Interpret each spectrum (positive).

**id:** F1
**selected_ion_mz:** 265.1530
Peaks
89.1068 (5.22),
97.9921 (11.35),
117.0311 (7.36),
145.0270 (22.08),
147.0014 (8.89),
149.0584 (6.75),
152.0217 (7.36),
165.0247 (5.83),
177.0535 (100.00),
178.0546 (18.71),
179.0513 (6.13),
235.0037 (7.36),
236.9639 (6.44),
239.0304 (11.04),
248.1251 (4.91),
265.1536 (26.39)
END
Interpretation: [M+H]+ of C14H20N2O3, probably Feruloylputrescine, COc1cc(C=CC(=O)NCCCCN)ccc1O. Class: Cinnamic acids and derivatives. A better scan would help confirm this. (p = 0.74). It comes off at 1.5 min.
Assigned peaks: 265.1536 precursor | 177.0535 C10H9O3+ feruloyl acylium | 149.0584 C9H9O2+ (*C=Cc1ccc(O)c(OC)c1) | 145.0270 C9H5O2+ | 89.1068 C4H13N2+ (*NCCCCN)
Chance of each structure for C14H20N2O3 [M+H]+: Feruloylputrescine, COc1cc(C=CC(=O)NCCCCN)ccc1O, p=0.74 | something else, p=0.26

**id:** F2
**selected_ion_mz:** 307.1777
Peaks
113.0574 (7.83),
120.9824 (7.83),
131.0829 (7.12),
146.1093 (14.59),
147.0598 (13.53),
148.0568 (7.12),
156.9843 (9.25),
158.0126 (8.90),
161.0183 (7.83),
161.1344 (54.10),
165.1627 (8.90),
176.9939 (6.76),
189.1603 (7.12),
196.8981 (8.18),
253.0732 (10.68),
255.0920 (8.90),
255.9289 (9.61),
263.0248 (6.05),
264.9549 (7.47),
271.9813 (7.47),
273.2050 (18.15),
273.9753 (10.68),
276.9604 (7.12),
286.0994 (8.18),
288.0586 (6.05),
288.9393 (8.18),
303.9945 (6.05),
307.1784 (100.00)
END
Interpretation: The ion is C20H23N2O+. A better scan would help confirm this. It comes off at 8.3 min.

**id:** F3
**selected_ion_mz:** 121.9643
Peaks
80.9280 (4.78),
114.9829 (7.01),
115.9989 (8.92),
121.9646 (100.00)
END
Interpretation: Likely inorganic or metal-containing ion. A better scan would help confirm this. (p = 0.73). It comes off at 11.4 min.

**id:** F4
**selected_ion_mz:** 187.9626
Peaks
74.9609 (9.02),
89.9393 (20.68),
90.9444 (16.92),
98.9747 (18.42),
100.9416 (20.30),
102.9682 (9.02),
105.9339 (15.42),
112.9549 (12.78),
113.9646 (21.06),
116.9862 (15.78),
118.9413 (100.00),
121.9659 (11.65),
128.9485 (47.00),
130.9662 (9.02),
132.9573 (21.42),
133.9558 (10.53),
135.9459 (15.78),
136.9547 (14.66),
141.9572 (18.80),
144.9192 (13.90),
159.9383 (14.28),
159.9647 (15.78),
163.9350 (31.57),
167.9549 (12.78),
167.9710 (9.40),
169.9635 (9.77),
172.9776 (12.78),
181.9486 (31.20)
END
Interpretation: Mass differences fit HF to 167.9549, CH2O2 to 141.9572. No confident formula. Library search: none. It comes off at 15.0 min.

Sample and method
Sample origin: Citrus sinensis
Acquired on: maXis 4G
Study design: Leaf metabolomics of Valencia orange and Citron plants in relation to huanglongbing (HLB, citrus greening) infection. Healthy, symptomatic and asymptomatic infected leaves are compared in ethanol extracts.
Extract: ethanol
Strain: Valencia orange
Material: leaf
Project: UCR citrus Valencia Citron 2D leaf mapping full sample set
